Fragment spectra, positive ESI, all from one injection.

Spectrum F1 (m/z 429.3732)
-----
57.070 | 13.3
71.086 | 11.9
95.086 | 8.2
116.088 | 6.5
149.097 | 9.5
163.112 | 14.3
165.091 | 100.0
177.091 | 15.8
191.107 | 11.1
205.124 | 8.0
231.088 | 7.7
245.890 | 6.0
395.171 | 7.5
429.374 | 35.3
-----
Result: Best ion formula, uncertain: C29H49O2+. Likely class: Prenol lipids. RT 575 s.
Peak assignments: 429.374 C29H49O2+ (precursor); 191.107 C12H15O2+; 177.091 C11H13O2+; 165.091 C10H13O2+; 163.112 C11H15O+; 149.097 C10H13O+; 95.086 C7H11+; 71.086 C5H11+; 57.070 C4H9+
Ranked candidates: Cc1c(C)c2c(c(C)c1O)CCC(C)(C=CCC(C)CCCC(C)CCCC(C)C)O2 as [M+H]+, p=0.20; 13-hydroxy-alpha-tocopherol, Cc1c(C)c2c(c(C)c1O)CCC(C)(CCCC(C)CCCC(C)CCCC(C)CO)O2 as [M+H-H2O]+, p=0.04; Cc1c(C)c2c(c(C)c1O)CCC(C)(CCCC(C)CCCC(C)CCCC(C)(C)O)O2 as [M+H-H2O]+, p=0.03; Cc1c(C)c2c(c(C)c1O)CCC(C)(CCCC(C)CCCC(C)CCC1CC1C)O2 as [M+H]+, p=0.03; none of these, p=0.70

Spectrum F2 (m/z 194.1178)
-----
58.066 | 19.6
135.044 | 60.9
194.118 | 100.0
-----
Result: Tentatively (4-carboxyphenyl)methyl-trimethylazanium, C[N+](C)(C)Cc1ccc(C(=O)O)cc1 (C11H16NO2, [M]+). RT 545 s.
Peak assignments: 194.118 C11H16NO2+ (precursor); 135.044 C8H7O2+ (C3H9N lost); 58.066 C3H8N+ (C8H8O2 lost)
Ranked candidates for C11H16NO2 [M]+: (4-carboxyphenyl)methyl-trimethylazanium, C[N+](C)(C)Cc1ccc(C(=O)O)cc1, p=0.58; (3-carboxyphenyl)methyl-trimethylazanium, C[N+](C)(C)Cc1cccc(C(=O)O)c1, p=0.06; none of these, p=0.36

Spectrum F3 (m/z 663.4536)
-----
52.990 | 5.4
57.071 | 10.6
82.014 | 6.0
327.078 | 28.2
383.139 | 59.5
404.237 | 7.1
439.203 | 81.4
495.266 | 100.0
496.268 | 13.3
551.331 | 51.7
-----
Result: [M+H]+ of C42H63O4P, probably Tris(2,4-di-tert-butylphenyl)phosphate, CC(C)(C)c1ccc(OP(=O)(Oc2ccc(C(C)(C)C)cc2C(C)(C)C)Oc2ccc(C(C)(C)C)cc2C(C)(C)C)c(C(C)(C)C)c1. RT 622 s.
Peak assignments: 551.331 C34H48O4P+ (C8H16 lost); 495.266 C30H40O4P+ (C12H24 lost); 439.203 C26H32O4P+; 327.078 C18H16O4P+; 57.071 C4H9+
Ranked candidates for C42H63O4P [M+H]+: Tris(2,4-di-tert-butylphenyl)phosphate, CC(C)(C)c1ccc(OP(=O)(Oc2ccc(C(C)(C)C)cc2C(C)(C)C)Oc2ccc(C(C)(C)C)cc2C(C)(C)C)c(C(C)(C)C)c1, p=0.79; none of these, p=0.21

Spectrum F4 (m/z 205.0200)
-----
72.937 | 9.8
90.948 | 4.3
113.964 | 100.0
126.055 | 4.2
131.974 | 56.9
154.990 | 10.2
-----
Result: Likely inorganic or metal-containing ion. RT 526 s.

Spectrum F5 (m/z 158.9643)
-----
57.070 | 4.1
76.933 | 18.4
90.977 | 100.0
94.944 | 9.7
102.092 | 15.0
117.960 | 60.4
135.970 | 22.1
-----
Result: Likely inorganic or metal-containing ion. RT 538 s.

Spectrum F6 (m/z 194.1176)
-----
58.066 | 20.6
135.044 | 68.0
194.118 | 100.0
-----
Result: Tentatively (4-carboxyphenyl)methyl-trimethylazanium, C[N+](C)(C)Cc1ccc(C(=O)O)cc1 (C11H16NO2, [M]+). RT 513 s.
Peak assignments: 194.118 C11H16NO2+ (precursor); 135.044 C8H7O2+ (C3H9N lost); 58.066 C3H8N+ (C8H8O2 lost)
Ranked candidates for C11H16NO2 [M]+: (4-carboxyphenyl)methyl-trimethylazanium, C[N+](C)(C)Cc1ccc(C(=O)O)cc1, p=0.58; (3-carboxyphenyl)methyl-trimethylazanium, C[N+](C)(C)Cc1cccc(C(=O)O)c1, p=0.06; none of these, p=0.36

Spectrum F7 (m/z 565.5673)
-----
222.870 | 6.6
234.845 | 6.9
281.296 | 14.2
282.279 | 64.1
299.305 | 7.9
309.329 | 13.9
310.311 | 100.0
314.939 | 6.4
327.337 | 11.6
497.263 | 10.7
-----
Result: [M+H]+ of C36H72N2O2; probably N-[2-(hexadecanoylamino)ethyl]octadecanamide, CCCCCCCCCCCCCCCCCC(=O)NCCNC(=O)CCCCCCCCCCCCCCC or a near isomer. RT 533 s.
Peak assignments: 327.337 C20H43N2O+; 310.311 C20H40NO+; 299.305 C18H39N2O+; 282.279 C18H36NO+; 281.296 C18H37N2+
Ranked candidates for C36H72N2O2 [M+H]+: N-[2-(hexadecanoylamino)ethyl]octadecanamide, CCCCCCCCCCCCCCCCCC(=O)NCCNC(=O)CCCCCCCCCCCCCCC, p=0.72; none of these, p=0.28

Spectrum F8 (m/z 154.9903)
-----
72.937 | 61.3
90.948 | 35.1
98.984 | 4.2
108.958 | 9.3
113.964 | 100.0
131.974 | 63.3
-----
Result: Likely inorganic or metal-containing ion. RT 506 s.

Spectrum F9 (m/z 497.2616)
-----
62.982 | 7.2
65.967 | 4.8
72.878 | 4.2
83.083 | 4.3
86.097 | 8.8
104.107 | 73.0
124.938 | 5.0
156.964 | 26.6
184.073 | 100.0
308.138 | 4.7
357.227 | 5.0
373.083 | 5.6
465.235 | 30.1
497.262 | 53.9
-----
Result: Neutral losses: CH4O to 465.235. By mass alone: 104.107 C5H14NO+, 86.097 C5H12N+. RT 519 s.

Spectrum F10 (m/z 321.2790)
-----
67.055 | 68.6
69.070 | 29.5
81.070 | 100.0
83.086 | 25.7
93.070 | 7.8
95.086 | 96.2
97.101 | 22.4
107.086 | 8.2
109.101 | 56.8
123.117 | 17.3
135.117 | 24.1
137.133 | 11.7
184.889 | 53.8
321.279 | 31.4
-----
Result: Tentatively the lipid FA 20:2;O methyl ester (C21H38O3, [M+H-H2O]+). RT 532 s.
Peak assignments: 321.279 C21H37O2+ (precursor); 137.133 C10H17+ (C11H20O2 lost); 135.117 C10H15+ (C11H22O2 lost); 123.117 C9H15+ (C12H22O2 lost); 109.101 C8H13+; 107.086 C8H11+; 97.101 C7H13+; 95.086 C7H11+; 93.070 C7H9+; 83.086 C6H11+; 81.070 C6H9+; 69.070 C5H9+; 67.055 C5H7+

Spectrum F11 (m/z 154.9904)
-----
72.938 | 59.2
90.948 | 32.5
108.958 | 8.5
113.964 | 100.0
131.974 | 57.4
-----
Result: Likely inorganic or metal-containing ion. RT 537 s.

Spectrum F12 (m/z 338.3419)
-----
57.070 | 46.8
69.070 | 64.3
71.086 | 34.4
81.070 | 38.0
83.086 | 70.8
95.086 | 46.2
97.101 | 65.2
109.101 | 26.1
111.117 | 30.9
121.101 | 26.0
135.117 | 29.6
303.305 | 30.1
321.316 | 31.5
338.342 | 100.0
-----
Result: Likely formula C22H43NO ([M+H]+, ion C22H44NO+). RT 535 s.
Peak assignments: 338.342 C22H44NO+ (precursor); 321.316 C22H41O+ (NH3 lost); 303.305 C22H39+ (H2O + NH3 lost); 135.117 C10H15+; 121.101 C9H13+; 111.117 C8H15+; 109.101 C8H13+; 97.101 C7H13+; 95.086 C7H11+; 83.086 C6H11+; 81.070 C6H9+; 71.086 C5H11+; 69.070 C5H9+; 57.070 C4H9+

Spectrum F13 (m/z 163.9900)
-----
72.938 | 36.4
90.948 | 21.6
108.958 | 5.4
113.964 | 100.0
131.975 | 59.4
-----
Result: Likely inorganic or metal-containing ion. RT 548 s.

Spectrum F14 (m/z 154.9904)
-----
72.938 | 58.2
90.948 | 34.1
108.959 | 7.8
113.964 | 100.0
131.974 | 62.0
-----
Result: Likely inorganic or metal-containing ion. RT 567 s.

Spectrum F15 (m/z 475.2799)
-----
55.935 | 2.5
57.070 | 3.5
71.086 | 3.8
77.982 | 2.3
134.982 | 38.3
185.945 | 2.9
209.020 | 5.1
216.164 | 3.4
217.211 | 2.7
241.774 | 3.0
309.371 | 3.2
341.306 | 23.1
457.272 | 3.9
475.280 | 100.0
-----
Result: Tentatively CCCCCCCCCCCCCCCCCC(=O)OCC(O)COP(=O)(O)OC or a related isomer (C22H45O7P, [M+Na]+). RT 534 s.
Peak assignments: 475.280 C22H45NaO7P+ (precursor); 341.306 C21H41O3+ (CH4NaO4P lost); 209.020 C4H11NaO6P+; 134.982 CH5NaO4P+; 71.086 C5H11+; 57.070 C4H9+
Ranked candidates for C22H45O7P [M+Na]+: CCCCCCCCCCCCCCCCCC(=O)OCC(O)COP(=O)(O)OC, p=0.56; CCCCCCCCCCCCCCCCCC(=O)OC(CO)COP(=O)(O)OC (in silico), p=0.05; none of these, p=0.39

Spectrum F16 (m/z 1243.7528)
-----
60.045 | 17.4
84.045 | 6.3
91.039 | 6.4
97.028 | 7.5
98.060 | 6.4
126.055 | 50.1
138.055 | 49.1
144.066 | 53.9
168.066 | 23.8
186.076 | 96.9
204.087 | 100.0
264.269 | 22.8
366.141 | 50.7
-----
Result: Tentatively iGb4Cer t18:0/16:1, CCCCCCC=CCCCCCCCC(=O)NC(COC1OC(CO)C(OC2OC(CO)C(O)C(OC3OC(CO)C(O)C(OC4OC(CO)C(O)C(O)C4NC(C)=O)C3O)C2O)C(O)C1O)C(O)C(O)CCCCCCCCCCCCCC or a related isomer (C60H110N2O24, [M+H]+). RT 514 s.
Peak assignments: 366.141 C14H24NO10+; 264.269 C18H34N+; 204.087 C8H14NO5+; 186.076 C8H12NO4+; 168.066 C8H10NO3+; 144.066 C6H10NO3+; 138.055 C7H8NO2+; 126.055 C6H8NO2+; 98.060 C5H8NO+; 97.028 C5H5O2+; 91.039 C3H7O3+; 84.045 C4H6NO+; 60.045 C2H6NO+

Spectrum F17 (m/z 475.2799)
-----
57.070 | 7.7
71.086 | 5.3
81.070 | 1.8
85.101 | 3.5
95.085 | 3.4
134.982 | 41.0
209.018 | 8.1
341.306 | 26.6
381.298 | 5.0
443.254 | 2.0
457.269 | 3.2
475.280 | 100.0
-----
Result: Tentatively CCCCCCCCCCCCCCCCCC(=O)OCC(O)COP(=O)(O)OC or a related isomer (C22H45O7P, [M+Na]+). RT 504 s.
Peak assignments: 475.280 C22H45NaO7P+ (precursor); 457.269 C22H43NaO6P+ (H2O lost); 443.254 C21H41NaO6P+ (CH4O lost); 381.298 C21H42NaO4+ (CH3O3P lost); 341.306 C21H41O3+ (CH4NaO4P lost); 134.982 CH5NaO4P+; 95.085 C7H11+; 85.101 C6H13+; 81.070 C6H9+; 71.086 C5H11+; 57.070 C4H9+
Ranked candidates for C22H45O7P [M+Na]+: CCCCCCCCCCCCCCCCCC(=O)OCC(O)COP(=O)(O)OC, p=0.58; CCCCCCCCCCCCCCCCCC(=O)OC(CO)COP(=O)(O)OC (in silico), p=0.05; none of these, p=0.37

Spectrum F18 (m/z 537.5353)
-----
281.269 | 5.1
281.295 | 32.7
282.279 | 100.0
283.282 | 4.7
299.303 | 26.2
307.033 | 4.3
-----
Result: Tentatively N-[2-(hexadecanoylamino)ethyl]hexadecanamide, CCCCCCCCCCCCCCCC(=O)NCCNC(=O)CCCCCCCCCCCCCCC or a related isomer (C34H68N2O2, [M+H]+). RT 649 s.
Peak assignments: 282.279 C18H36NO+; 281.295 C18H37N2+
Ranked candidates for C34H68N2O2 [M+H]+: N-[2-(hexadecanoylamino)ethyl]hexadecanamide, CCCCCCCCCCCCCCCC(=O)NCCNC(=O)CCCCCCCCCCCCCCC, p=0.53; none of these, p=0.47

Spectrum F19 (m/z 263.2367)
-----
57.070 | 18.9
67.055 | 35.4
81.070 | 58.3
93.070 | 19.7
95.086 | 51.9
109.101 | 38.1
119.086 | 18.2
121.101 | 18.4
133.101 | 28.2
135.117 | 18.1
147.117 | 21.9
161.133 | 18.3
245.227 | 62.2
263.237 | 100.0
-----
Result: Composition C18H31O+; not identified further. RT 523 s.
Peak assignments: 263.237 C18H31O+ (precursor); 245.227 C18H29+ (H2O lost); 161.133 C12H17+ (C6H14O lost); 147.117 C11H15+ (C7H16O lost); 135.117 C10H15+ (C8H16O lost); 133.101 C10H13+ (C8H18O lost); 121.101 C9H13+ (C9H18O lost); 119.086 C9H11+ (C9H20O lost); 109.101 C8H13+ (C10H18O lost); 95.086 C7H11+ (C11H20O lost); 93.070 C7H9+ (C11H22O lost); 81.070 C6H9+ (C12H22O lost); 67.055 C5H7+ (C13H24O lost); 57.070 C4H9+

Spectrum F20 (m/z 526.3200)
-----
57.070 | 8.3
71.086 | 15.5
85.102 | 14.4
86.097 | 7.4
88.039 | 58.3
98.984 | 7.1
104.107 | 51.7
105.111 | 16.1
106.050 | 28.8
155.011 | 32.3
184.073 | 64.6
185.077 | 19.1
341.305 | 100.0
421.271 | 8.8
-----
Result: By mass alone: 106.050 C3H8NO3+, 104.107 C5H14NO+, 88.039 C3H6NO2+, 86.097 C5H12N+, 85.102 C6H13+, 71.086 C5H11+, 57.070 C4H9+. RT 515 s.

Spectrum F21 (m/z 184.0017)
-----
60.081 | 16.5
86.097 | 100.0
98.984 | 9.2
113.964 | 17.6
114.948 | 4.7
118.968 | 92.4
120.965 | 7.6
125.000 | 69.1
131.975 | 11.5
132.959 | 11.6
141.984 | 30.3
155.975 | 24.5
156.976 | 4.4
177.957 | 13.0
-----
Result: Likely inorganic or metal-containing ion. RT 537 s.

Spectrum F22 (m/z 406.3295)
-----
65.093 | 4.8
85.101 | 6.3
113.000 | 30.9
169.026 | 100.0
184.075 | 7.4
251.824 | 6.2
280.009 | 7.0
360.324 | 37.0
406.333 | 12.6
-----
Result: Neutral losses: CH2O2 to 360.324. By mass alone: 85.101 C6H13+. Candidate ion formulas, none certain: C23H45NNaO3+ (score 0.09, explains 71%). RT 522 s.

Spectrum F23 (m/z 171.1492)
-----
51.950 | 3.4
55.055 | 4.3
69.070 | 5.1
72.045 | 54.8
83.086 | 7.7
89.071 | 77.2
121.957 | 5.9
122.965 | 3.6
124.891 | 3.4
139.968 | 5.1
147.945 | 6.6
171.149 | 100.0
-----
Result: Likely formula C9H18N2O ([M+H]+, ion C9H19N2O+). RT 523 s.
Peak assignments: 171.149 C9H19N2O+ (precursor); 89.071 C3H9N2O+ (C6H10 lost); 83.086 C6H11+ (C3H8N2O lost); 72.045 C3H6NO+ (C6H13N lost); 69.070 C5H9+ (C4H10N2O lost); 55.055 C4H7+ (C5H12N2O lost)
Ranked candidates for C9H18N2O [M+H]+: 3-Cyclohexyl-1,1-dimethylurea, CN(C)C(=O)NC1CCCCC1, p=0.27; none of these, p=0.73

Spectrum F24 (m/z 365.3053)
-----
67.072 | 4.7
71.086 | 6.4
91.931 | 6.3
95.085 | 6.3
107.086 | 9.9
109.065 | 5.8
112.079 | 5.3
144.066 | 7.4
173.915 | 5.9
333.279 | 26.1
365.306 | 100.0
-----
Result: Best ion formula, uncertain: C23H41O3+. RT 552 s.
Peak assignments: 365.306 C23H41O3+ (precursor); 333.279 C22H37O2+ (CH4O lost); 109.065 C7H9O+; 107.086 C8H11+; 95.085 C7H11+; 71.086 C5H11+
Ranked candidates for C23H40O3 [M+H]+: methyl 2-hexadecyl-5-oxocyclopentene-1-carboxylate, CCCCCCCCCCCCCCCCC1=C(C(=O)OC)C(=O)CC1, p=0.14; CCCCCCCCCCCCCCCCC1C=CC(=O)C1C(=O)OC, p=0.10; CCCCCc1oc(CCCCCCCCCCC(=O)OC)c(C)c1C, p=0.06; none of these, p=0.70

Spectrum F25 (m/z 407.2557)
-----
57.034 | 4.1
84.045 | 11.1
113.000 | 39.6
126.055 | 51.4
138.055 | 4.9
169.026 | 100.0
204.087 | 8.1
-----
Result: Likely formula C20H39O6P ([M+H]+, ion C20H40O6P+). RT 508 s.
Peak assignments: 169.026 C4H10O5P+; 113.000 CH6O4P+; 57.034 C3H5O+
Ranked candidates: CCCCCCCCCCCCCCCC(=O)OCC1COP(=O)(OC)O1 as [M+H]+ (in silico), p=0.16; CCCCCCCCCCCCCCCC(=O)OCC(O)COP(=O)(O)OC as [M+H-H2O]+, p=0.09; none of these, p=0.75

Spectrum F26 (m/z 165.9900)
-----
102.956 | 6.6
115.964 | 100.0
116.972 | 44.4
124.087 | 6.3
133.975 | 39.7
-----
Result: Likely inorganic or metal-containing ion. RT 519 s.

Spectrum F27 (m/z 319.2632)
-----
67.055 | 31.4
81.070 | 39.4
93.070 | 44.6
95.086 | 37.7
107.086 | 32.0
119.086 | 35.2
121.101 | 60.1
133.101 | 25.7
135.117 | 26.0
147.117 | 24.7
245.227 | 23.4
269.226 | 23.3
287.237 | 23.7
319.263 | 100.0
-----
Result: Tentatively the lipid FA 20:3;O methyl ester (C21H36O3, [M+H-H2O]+). RT 515 s.
Peak assignments: 319.263 C21H35O2+ (precursor); 287.237 C20H31O+ (CH4O lost); 269.226 C20H29+ (CH6O2 lost); 245.227 C18H29+ (C3H6O2 lost); 147.117 C11H15+ (C10H20O2 lost); 135.117 C10H15+ (C11H20O2 lost); 133.101 C10H13+ (C11H22O2 lost); 121.101 C9H13+ (C12H22O2 lost); 119.086 C9H11+; 107.086 C8H11+; 95.086 C7H11+; 93.070 C7H9+; 81.070 C6H9+; 67.055 C5H7+

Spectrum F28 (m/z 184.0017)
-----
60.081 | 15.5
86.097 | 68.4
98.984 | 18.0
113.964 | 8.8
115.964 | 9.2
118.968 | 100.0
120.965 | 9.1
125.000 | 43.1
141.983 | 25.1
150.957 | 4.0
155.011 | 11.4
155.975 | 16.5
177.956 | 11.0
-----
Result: Likely inorganic or metal-containing ion. RT 502 s.

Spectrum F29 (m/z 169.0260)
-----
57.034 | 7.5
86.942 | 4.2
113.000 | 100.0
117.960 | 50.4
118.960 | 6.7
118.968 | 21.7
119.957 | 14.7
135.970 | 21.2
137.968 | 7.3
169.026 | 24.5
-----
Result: Composition C4H10O5P+; not identified further. This scan alone may not settle the call. RT 507 s.

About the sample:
Organism: Mus musculus
MS platform: Q Exactive
Study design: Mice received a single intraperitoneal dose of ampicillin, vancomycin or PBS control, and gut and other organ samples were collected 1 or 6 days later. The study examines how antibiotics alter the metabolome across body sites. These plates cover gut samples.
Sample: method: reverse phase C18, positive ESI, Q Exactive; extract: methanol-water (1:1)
Data set: ABX 3D Mouse Plates 1-16
